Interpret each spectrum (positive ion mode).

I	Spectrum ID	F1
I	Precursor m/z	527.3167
169.0433 / 150
183.0899 / 76
211.1299 / 638 <C10H20NaO3+>
212.1319 / 157
216.1018 / 48
295.3146 / 47
357.1891 / 918
358.1909 / 185
381.2577 / 647 <C20H38NaO5+>
382.2634 / 178
411.2047 / 51
412.8960 / 45
437.2184 / 44
527.3204 / 1000 <C26H48NaO9+ (precursor)>
Annotation: Likely Rha-C10-C10, CCCCCCCC(CC(=O)O)OC(=O)CC(CCCCCCC)OC1OC(C)C(O)C(O)C1O or a close isomer (C26H48O9, [M+Na]+). Estimated probability 0.78. RT = 320 s.
Structure candidates for C26H48O9 [M+Na]+, most likely first: Rha-C10-C10, CCCCCCCC(CC(=O)O)OC(=O)CC(CCCCCCC)OC1OC(C)C(O)C(O)C1O, p=78%; none of these, p=22%

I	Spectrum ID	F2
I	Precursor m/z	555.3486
169.0434 / 79
187.0573 / 40 <C6H12NaO5+>
211.1299 / 439 <C10H20NaO3+>
212.1347 / 32
239.1608 / 88 <C12H24NaO3+>
240.1624 / 27
357.1889 / 418
358.1922 / 52
385.2195 / 150
386.2200 / 50
409.2934 / 491 <C22H42NaO5+>
410.2931 / 127
411.2106 / 27
555.3505 / 1000 <C28H52NaO9+ (precursor)>
Annotation: Tentatively CCCCCCCCCC(CC(=O)O)OC(=O)CC(CCCCCCC)OC1OC(C)C(O)C(O)C1O or a related isomer (C28H52O9, [M+Na]+). Class: Fatty Acyls. Estimated probability 0.52. RT = 349 s.
Structure candidates for C28H52O9 [M+Na]+, most likely first: CCCCCCCCCC(CC(=O)O)OC(=O)CC(CCCCCCC)OC1OC(C)C(O)C(O)C1O, p=40%; CCCCCCCCCC(CC(=O)OC(CCCCCCC)CC(=O)O)OC1OC(C)C(O)C(O)C1O, p=15%; none of these, p=45%

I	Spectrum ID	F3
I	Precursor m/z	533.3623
93.0701 / 86 <C7H9+>
95.0853 / 66 <C7H11+>
97.1002 / 113 <C7H13+>
107.0871 / 91 <C8H11+>
109.0997 / 80 <C8H13+>
125.1005 / 86
135.1159 / 255 <C10H15+>
153.1269 / 1000 <C10H17O+>
154.1301 / 86
163.1480 / 628 <C12H19+>
171.1368 / 518 <C10H19O2+>
181.1565 / 998 <C12H21O+>
182.1609 / 78
199.1705 / 548 <C12H23O2+>
Annotation: Tentatively CCCCCCCCCC(CC(=O)OC(CCCCCCC)CC(=O)O)OC1OC(C)C(O)C(O)C1O or a related isomer (C28H52O9, [M+H]+). Class: Fatty Acyls. Estimated probability 0.52. RT = 347 s.
Structure candidates for C28H52O9 [M+H]+, most likely first: CCCCCCCCCC(CC(=O)OC(CCCCCCC)CC(=O)O)OC1OC(C)C(O)C(O)C1O, p=26%; CCCCCCCCCC(CC(=O)O)OC(=O)CC(CCCCCCC)OC1OC(C)C(O)C(O)C1O, p=18%; none of these, p=56%

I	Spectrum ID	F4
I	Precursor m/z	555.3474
169.0430 / 48
187.0559 / 49
211.1319 / 211
239.1583 / 102
257.0960 / 29
268.1690 / 32
306.1255 / 27
314.0950 / 33
357.1869 / 533
385.2209 / 190
409.2927 / 467 <C22H42NaO5+>
410.2940 / 113
553.3441 / 63
555.3540 / 1000 <C28H52NaO9+ (precursor)>
Annotation: Tentatively CCCCCCCCCC(CC(=O)O)OC(=O)CC(CCCCCCC)OC1OC(C)C(O)C(O)C1O or a related isomer (C28H52O9, [M+Na]+). Class: Fatty Acyls. Estimated probability 0.52. RT = 340 s.
Structure candidates for C28H52O9 [M+Na]+, most likely first: CCCCCCCCCC(CC(=O)O)OC(=O)CC(CCCCCCC)OC1OC(C)C(O)C(O)C1O, p=40%; CCCCCCCCCC(CC(=O)OC(CCCCCCC)CC(=O)O)OC1OC(C)C(O)C(O)C1O, p=15%; none of these, p=45%

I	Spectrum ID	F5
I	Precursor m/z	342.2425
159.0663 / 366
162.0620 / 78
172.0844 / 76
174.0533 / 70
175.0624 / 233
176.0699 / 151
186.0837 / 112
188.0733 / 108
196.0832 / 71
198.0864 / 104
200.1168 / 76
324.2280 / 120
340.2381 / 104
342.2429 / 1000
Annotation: Tentative composition C22H32NO2+. RT = 334 s

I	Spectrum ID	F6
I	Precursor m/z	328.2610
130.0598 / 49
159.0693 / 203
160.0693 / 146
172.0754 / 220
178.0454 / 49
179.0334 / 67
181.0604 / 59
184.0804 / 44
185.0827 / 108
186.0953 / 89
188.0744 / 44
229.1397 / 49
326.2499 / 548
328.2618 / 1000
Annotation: Tentative composition C22H34NO+. A better scan would help confirm this. RT = 351 s

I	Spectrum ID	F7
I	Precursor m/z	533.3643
75.0467 / 57
93.0660 / 92
97.0995 / 61 <C7H13+>
111.0822 / 59 <C7H11O+>
115.0761 / 103 <C6H11O2+>
125.0924 / 101
129.0441 / 57
135.1149 / 316 <C10H15+>
153.1279 / 1000 <C10H17O+>
163.1481 / 818 <C12H19+>
171.1356 / 345
181.1598 / 648 <C12H21O+>
199.1687 / 560 <C12H23O2+>
531.3312 / 61
Annotation: Tentatively CCCCCCCCCC(CC(=O)OC(CCCCCCC)CC(=O)O)OC1OC(C)C(O)C(O)C1O or a related isomer (C28H52O9, [M+H]+). Class: Fatty Acyls. Estimated probability 0.52. RT = 345 s.
Structure candidates for C28H52O9 [M+H]+, most likely first: CCCCCCCCCC(CC(=O)OC(CCCCCCC)CC(=O)O)OC1OC(C)C(O)C(O)C1O, p=26%; CCCCCCCCCC(CC(=O)O)OC(=O)CC(CCCCCCC)OC1OC(C)C(O)C(O)C1O, p=18%; none of these, p=56%

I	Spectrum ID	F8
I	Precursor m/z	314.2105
146.0614 / 95 <C9H8NO+>
146.1194 / 81
148.0598 / 86
173.0961 / 64 <C12H13O+>
174.0535 / 69 <C10H8NO2+>
175.0606 / 298
176.0691 / 112 <C10H10NO2+>
186.0562 / 186 <C11H8NO2+>
188.0697 / 284 <C11H10NO2+>
202.0883 / 186 <C12H12NO2+>
219.1958 / 79
228.0890 / 79
256.1764 / 69
314.2089 / 1000 <C20H28NO2+ (precursor)>
Annotation: Tentative composition C20H28NO2+. Estimated probability 0.77. RT = 337 s.
Structure candidates for C20H27NO2 [M+H]+, most likely first: 1-hydroxy-2-[(Z)-undec-4-enyl]quinolin-4-one, CCCCCCC=CCCCc1cc(=O)c2ccccc2n1O, p=13%; none of these, p=87%

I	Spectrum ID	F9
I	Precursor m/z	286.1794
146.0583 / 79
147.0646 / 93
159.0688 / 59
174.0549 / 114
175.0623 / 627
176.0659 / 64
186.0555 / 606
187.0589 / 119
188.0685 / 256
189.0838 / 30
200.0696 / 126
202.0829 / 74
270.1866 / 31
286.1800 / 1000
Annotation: Reads as calcium adduct ion (CaC15H29NNa+). Estimated probability 0.79. RT = 320 s

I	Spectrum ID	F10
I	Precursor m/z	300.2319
145.0531 / 5
146.0576 / 10
158.0611 / 6
159.0666 / 219
160.0697 / 14
168.0813 / 8
172.0755 / 177 <C11H10NO+>
173.0813 / 45
184.0746 / 60
185.0828 / 41
186.0908 / 32 <C12H12NO+>
198.0884 / 8
298.2175 / 118
300.2323 / 1000 <C20H30NO+ (precursor)>
Annotation: Likely 2-Undecyl-4(1H)-quinolinone, CCCCCCCCCCCc1cc(=O)c2ccccc2[nH]1 or a close isomer (C20H29NO, [M+H]+). Class: Quinolines and derivatives. Estimated probability 0.73. RT = 315 s.
Structure candidates for C20H29NO [M+H]+, most likely first: 2-Undecyl-4(1H)-quinolinone, CCCCCCCCCCCc1cc(=O)c2ccccc2[nH]1, p=73%; none of these, p=27%

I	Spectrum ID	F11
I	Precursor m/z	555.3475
169.0444 / 38
185.0880 / 39
187.0604 / 66 <C8H11O5+>
211.1313 / 286
212.1363 / 100
239.1599 / 81 <C12H24NaO3+>
357.1908 / 342
358.1918 / 67
385.2221 / 131
409.2922 / 460 <C22H42NaO5+>
410.2898 / 72
437.2191 / 35
463.5404 / 36
555.3500 / 1000 <C28H52NaO9+ (precursor)>
Annotation: Tentatively CCCCCCCCCC(CC(=O)O)OC(=O)CC(CCCCCCC)OC1OC(C)C(O)C(O)C1O or a related isomer (C28H52O9, [M+Na]+). Class: Fatty Acyls. Estimated probability 0.51. RT = 351 s.
Structure candidates for C28H52O9 [M+Na]+, most likely first: CCCCCCCCCC(CC(=O)O)OC(=O)CC(CCCCCCC)OC1OC(C)C(O)C(O)C1O, p=40%; CCCCCCCCCC(CC(=O)OC(CCCCCCC)CC(=O)O)OC1OC(C)C(O)C(O)C1O, p=15%; none of these, p=45%

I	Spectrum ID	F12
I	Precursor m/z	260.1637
93.0534 / 51
128.0463 / 53
146.0617 / 127 <C9H8NO+>
147.0682 / 235
158.0491 / 36
159.0685 / 39
175.0608 / 380
176.0665 / 101
186.0550 / 32
187.0610 / 33
188.0704 / 133 <C11H10NO2+ (loss of C5H12)>
214.1195 / 54
258.1495 / 140
260.1639 / 1000 <C16H22NO2+ (precursor)>
Annotation: Likely formula C16H21NO2 ([M+H]+, ion C16H22NO2+). Estimated probability 0.74. RT = 330 s.
Structure candidates for C16H21NO2 [M+H]+, most likely first: 2-heptyl-3-hydroxy-4(1H)-Quinolone, CCCCCCCc1nc2ccccc2c(O)c1O, p=24%; none of these, p=76%

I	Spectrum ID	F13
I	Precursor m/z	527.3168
169.0497 / 59 <C8H9O4+>
170.0490 / 33
187.0576 / 59 <C6H12NaO5+>
211.1308 / 733
212.1295 / 46
305.1448 / 38
357.1893 / 778
358.1915 / 117
359.1972 / 57
381.2602 / 946 <C20H38NaO5+>
382.2630 / 207
423.2656 / 32
509.3015 / 29
527.3195 / 1000 <C26H48NaO9+ (precursor)>
Annotation: Likely Rha-C10-C10, CCCCCCCC(CC(=O)O)OC(=O)CC(CCCCCCC)OC1OC(C)C(O)C(O)C1O or a close isomer (C26H48O9, [M+Na]+). Class: Fatty Acyls. Estimated probability 0.80. RT = 311 s.
Structure candidates for C26H48O9 [M+Na]+, most likely first: Rha-C10-C10, CCCCCCCC(CC(=O)O)OC(=O)CC(CCCCCCC)OC1OC(C)C(O)C(O)C1O, p=80%; none of these, p=20%

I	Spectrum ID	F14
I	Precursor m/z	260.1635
146.0653 / 80
147.0685 / 80
159.0657 / 53
174.0869 / 31
175.0635 / 505
176.0677 / 41
179.9724 / 31
186.0538 / 165
188.0747 / 62
189.0718 / 31
202.0885 / 44 <C12H12NO2+ (loss of C4H10)>
253.9467 / 31
258.1513 / 86
260.1638 / 1000 <C16H22NO2+ (precursor)>
Annotation: Likely formula C16H21NO2 ([M+H]+, ion C16H22NO2+). Estimated probability 0.74. RT = 334 s.
Structure candidates for C16H21NO2 [M+H]+, most likely first: 2-heptyl-3-hydroxy-4(1H)-Quinolone, CCCCCCCc1nc2ccccc2c(O)c1O, p=24%; none of these, p=76%

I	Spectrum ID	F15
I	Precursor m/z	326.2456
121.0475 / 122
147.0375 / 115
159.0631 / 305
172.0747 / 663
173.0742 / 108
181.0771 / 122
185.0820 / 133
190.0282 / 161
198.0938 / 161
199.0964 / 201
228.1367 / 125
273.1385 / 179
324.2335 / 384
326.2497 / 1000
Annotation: Tentative composition C22H32NO+. A better scan would help confirm this. RT = 328 s

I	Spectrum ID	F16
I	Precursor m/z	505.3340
66.0676 / 27
83.0865 / 82 <C6H11+>
97.0641 / 40
107.0855 / 80 <C8H11+>
111.1174 / 44 <C8H15+>
135.1176 / 360 <C10H15+>
136.1177 / 40
153.1266 / 1000 <C10H17O+>
154.1287 / 84
171.1385 / 449 <C10H19O2+>
172.1428 / 112
189.1479 / 26
256.1259 / 24
260.1815 / 23
Annotation: Likely Rha-C10-C10, CCCCCCCC(CC(=O)O)OC(=O)CC(CCCCCCC)OC1OC(C)C(O)C(O)C1O or a close isomer (C26H48O9, [M+H]+). Class: Fatty Acyls. Estimated probability 0.78. RT = 312 s.
Structure candidates for C26H48O9 [M+H]+, most likely first: Rha-C10-C10, CCCCCCCC(CC(=O)O)OC(=O)CC(CCCCCCC)OC1OC(C)C(O)C(O)C1O, p=78%; none of these, p=22%

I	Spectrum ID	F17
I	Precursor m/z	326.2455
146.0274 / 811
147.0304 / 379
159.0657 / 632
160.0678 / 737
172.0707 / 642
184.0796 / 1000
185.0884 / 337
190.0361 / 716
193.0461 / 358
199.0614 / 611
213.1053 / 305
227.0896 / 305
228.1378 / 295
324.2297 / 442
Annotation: Tentative composition C22H32NO+. A better scan would help confirm this. RT = 343 s

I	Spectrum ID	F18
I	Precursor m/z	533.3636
95.0842 / 333 <C7H11+>
107.0886 / 109
135.1167 / 235 <C10H15+>
137.1329 / 156 <C10H17+>
153.1256 / 1000 <C10H17O+>
154.1352 / 103
161.1295 / 307
163.1464 / 193 <C12H19+>
171.1384 / 601 <C10H19O2+>
172.1414 / 98
179.1411 / 355 <C12H19O+>
180.1437 / 106
181.1575 / 179 <C12H21O+>
531.3875 / 156
Annotation: Tentative composition C28H53O9+. Estimated probability 0.65. RT = 327 s.
Structure candidates for C28H52O9 [M+H]+, most likely first: CCCCCCCCCC(CC(=O)O)OC(=O)CC(CCCCCCC)OC1OC(C)C(O)C(O)C1O, p=22%; CCCCCCCCCC(CC(=O)OC(CCCCCCC)CC(=O)O)OC1OC(C)C(O)C(O)C1O, p=22%; none of these, p=56%

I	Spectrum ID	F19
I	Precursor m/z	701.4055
169.0526 / 99
211.1340 / 131 <C12H19O3+>
229.0525 / 94
315.1036 / 794
333.1032 / 91 <C10H21O12+>
375.2870 / 83
376.3126 / 96
409.2925 / 786
410.2964 / 120
503.2512 / 112
504.2714 / 142
531.2687 / 131
555.3529 / 610
701.4074 / 1000 <C34H62NaO13+ (precursor)>
Annotation: Tentatively CCCCCCCCCC(CC(=O)O)OC(=O)CC(CCCCCCC)OC1OC(C)C(O)C(O)C1OC1OC(C)C(O)C(O)C1O or a related isomer (C34H62O13, [M+Na]+). Class: Fatty Acyls. A better scan would help confirm this. Estimated probability 0.52. RT = 321 s.
Structure candidates for C34H62O13 [M+Na]+, most likely first: CCCCCCCCCC(CC(=O)O)OC(=O)CC(CCCCCCC)OC1OC(C)C(O)C(O)C1OC1OC(C)C(O)C(O)C1O, p=34%; none of these, p=66%

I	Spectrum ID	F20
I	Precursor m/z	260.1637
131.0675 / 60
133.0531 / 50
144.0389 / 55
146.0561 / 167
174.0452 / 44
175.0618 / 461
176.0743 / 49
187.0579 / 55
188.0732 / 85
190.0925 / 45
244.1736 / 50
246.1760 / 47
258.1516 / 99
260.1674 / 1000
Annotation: Likely formula C16H21NO2 ([M+H]+, ion C16H22NO2+). RT = 345 s

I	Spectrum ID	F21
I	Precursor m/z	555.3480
169.0487 / 68
187.0575 / 68 <C6H12NaO5+>
193.1170 / 27
211.1303 / 273 <C10H20NaO3+>
239.1606 / 104 <C12H24NaO3+>
276.1715 / 29
313.0986 / 43
357.1907 / 259
358.1945 / 97
385.2245 / 101 <C20H33O7+>
409.2932 / 680 <C22H42NaO5+>
410.2968 / 124
527.8958 / 28
555.3540 / 1000 <C28H52NaO9+ (precursor)>
Annotation: Tentatively CCCCCCCCCC(CC(=O)O)OC(=O)CC(CCCCCCC)OC1OC(C)C(O)C(O)C1O or a related isomer (C28H52O9, [M+Na]+). Class: Fatty Acyls. Estimated probability 0.52. RT = 342 s.
Structure candidates for C28H52O9 [M+Na]+, most likely first: CCCCCCCCCC(CC(=O)O)OC(=O)CC(CCCCCCC)OC1OC(C)C(O)C(O)C1O, p=40%; CCCCCCCCCC(CC(=O)OC(CCCCCCC)CC(=O)O)OC1OC(C)C(O)C(O)C1O, p=15%; none of these, p=45%

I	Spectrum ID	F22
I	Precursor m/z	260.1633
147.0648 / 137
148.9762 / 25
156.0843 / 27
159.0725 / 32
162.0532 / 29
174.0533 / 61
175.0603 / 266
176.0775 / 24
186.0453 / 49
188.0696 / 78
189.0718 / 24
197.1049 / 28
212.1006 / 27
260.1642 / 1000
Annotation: Tentative composition C16H22NO2+. A better scan would help confirm this. RT = 316 s

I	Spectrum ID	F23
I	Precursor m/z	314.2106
146.0604 / 141 <C9H8NO+>
159.0675 / 317
162.0551 / 136 <C9H8NO2+>
172.0746 / 116 <C11H10NO+>
174.0539 / 117 <C10H8NO2+>
175.0626 / 240
176.0639 / 73
184.0722 / 92
186.0893 / 134 <C12H12NO+>
188.0707 / 155 <C11H10NO2+>
189.0724 / 73
198.0926 / 90 <C13H12NO+>
312.2272 / 165
314.2124 / 1000 <C20H28NO2+ (precursor)>
Annotation: Likely formula C20H27NO2 ([M+H]+, ion C20H28NO2+). Class: Quinolines and derivatives. Estimated probability 0.74. RT = 312 s.
Structure candidates for C20H27NO2 [M+H]+, most likely first: 1-hydroxy-2-[(Z)-undec-4-enyl]quinolin-4-one, CCCCCCC=CCCCc1cc(=O)c2ccccc2n1O, p=28%; 1-methoxy-3-methyl-2-[(E)-non-2-enyl]quinolin-4-one, CCCCCCC=CCc1c(C)c(=O)c2ccccc2n1OC, p=3%; none of these, p=69%

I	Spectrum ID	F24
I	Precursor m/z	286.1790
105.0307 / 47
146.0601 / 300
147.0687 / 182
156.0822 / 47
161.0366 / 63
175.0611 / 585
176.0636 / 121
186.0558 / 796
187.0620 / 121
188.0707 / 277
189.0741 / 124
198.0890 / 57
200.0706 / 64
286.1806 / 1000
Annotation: Reads as calcium adduct ion (CaC15H29NNa+). Estimated probability 0.79. RT = 349 s

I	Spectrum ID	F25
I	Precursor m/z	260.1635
146.0556 / 64
147.0665 / 73
172.0745 / 30 <C11H10NO+ (loss of C5H12O)>
175.0607 / 300
176.0691 / 64 <C10H10NO2+ (loss of C6H12)>
186.0538 / 88
188.0742 / 162
189.0764 / 95
194.1275 / 43
202.0758 / 35
217.1152 / 36
234.9360 / 59
258.1516 / 39
260.1639 / 1000 <C16H22NO2+ (precursor)>
Annotation: Likely formula C16H21NO2 ([M+H]+, ion C16H22NO2+). Estimated probability 0.77. RT = 324 s.
Structure candidates for C16H21NO2 [M+H]+, most likely first: 2-heptyl-3-hydroxy-4(1H)-Quinolone, CCCCCCCc1nc2ccccc2c(O)c1O, p=38%; none of these, p=62%

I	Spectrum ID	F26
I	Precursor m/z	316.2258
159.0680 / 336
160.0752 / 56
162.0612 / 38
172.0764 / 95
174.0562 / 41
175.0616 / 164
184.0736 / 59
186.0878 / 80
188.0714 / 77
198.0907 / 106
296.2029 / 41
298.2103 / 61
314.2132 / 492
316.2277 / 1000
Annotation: Likely formula C20H29NO2 ([M+H]+, ion C20H30NO2+). RT = 318 s

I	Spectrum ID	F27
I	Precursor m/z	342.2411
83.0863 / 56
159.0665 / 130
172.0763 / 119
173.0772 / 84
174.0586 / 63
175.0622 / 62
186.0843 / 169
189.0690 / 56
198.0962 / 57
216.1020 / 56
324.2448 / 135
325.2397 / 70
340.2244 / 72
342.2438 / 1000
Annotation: Tentative composition C22H32NO2+. A better scan would help confirm this. RT = 336 s

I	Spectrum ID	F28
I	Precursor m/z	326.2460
159.0679 / 134
160.0717 / 68
172.0750 / 551 <C11H10NO+>
173.0830 / 100
182.1082 / 34
183.0689 / 30
184.0769 / 160 <C12H10NO+>
185.0827 / 91
186.0864 / 47
190.0286 / 29
198.0924 / 190 <C13H12NO+>
210.0939 / 32
324.2321 / 616
326.2487 / 1000 <C22H32NO+ (precursor)>
Annotation: Likely formula C22H31NO ([M+H]+, ion C22H32NO+). Estimated probability 0.98. RT = 324 s.
Structure candidates for C22H31NO [M+H]+, most likely first: 2-[(E)-tridec-4-enyl]-1H-quinolin-4-one, CCCCCCCCC=CCCCc1cc(=O)c2ccccc2[nH]1, p=30%; 3-[(E)-dodec-1-enyl]-2-methyl-1H-quinolin-4-one, CCCCCCCCCCC=Cc1c(C)[nH]c2ccccc2c1=O, p=6%; none of these, p=64%

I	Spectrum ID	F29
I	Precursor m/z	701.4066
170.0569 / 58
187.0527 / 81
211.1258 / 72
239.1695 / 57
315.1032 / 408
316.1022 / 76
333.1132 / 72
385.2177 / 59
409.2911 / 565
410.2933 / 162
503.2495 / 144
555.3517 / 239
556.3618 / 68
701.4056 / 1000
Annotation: Tentatively CCCCCCCCCC(CC(=O)O)OC(=O)CC(CCCCCCC)OC1OC(C)C(O)C(O)C1OC1OC(C)C(O)C(O)C1O or a related isomer (C34H62O13, [M+Na]+). Class: Fatty Acyls. Estimated probability 0.52. RT = 322 s.
Structure candidates for C34H62O13 [M+Na]+, most likely first: CCCCCCCCCC(CC(=O)O)OC(=O)CC(CCCCCCC)OC1OC(C)C(O)C(O)C1OC1OC(C)C(O)C(O)C1O, p=38%; none of these, p=62%

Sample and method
Source: Pseudomonas aeruginosa
Instrument: microTOF LC
Study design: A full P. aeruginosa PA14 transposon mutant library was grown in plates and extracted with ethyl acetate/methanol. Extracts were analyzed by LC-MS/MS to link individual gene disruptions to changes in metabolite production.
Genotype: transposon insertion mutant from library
Extract: ethyl acetate/methanol
Strain: PA14
Dataset: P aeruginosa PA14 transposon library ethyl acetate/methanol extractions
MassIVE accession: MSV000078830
